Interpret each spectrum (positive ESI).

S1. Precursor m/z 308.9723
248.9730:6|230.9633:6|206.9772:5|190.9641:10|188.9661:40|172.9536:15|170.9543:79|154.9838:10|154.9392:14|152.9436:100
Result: Likely inorganic or metal-containing ion. (p = 0.80). tR 1.2 min.

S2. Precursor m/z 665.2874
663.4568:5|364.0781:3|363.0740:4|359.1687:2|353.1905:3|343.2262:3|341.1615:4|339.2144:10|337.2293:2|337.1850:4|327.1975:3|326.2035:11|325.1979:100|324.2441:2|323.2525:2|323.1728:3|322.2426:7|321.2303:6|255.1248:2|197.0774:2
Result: Not annotated. tR 2.3 min.

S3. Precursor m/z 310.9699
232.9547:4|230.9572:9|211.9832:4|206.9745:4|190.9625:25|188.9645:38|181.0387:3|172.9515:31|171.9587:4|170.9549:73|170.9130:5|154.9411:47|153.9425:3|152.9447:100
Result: Likely inorganic or metal-containing ion. (p = 0.80). tR 0.7 min.

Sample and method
Instrument: maXis
Study design: Synthetic mixtures of acyl esters were made by esterification with fatty acids of different chain lengths and analysed by LC-MS/MS to create reference MS/MS spectra. These spectra support reverse metabolomics searches of public data. No biological comparison is designed.
Material: synthetic acyl ester mixture with fatty acid C13:1
Method: LC-MS/MS, maXis Q-ToF, positive mode
Run type: standard
Dataset: Synthetic mixtures of acyl esters
MassIVE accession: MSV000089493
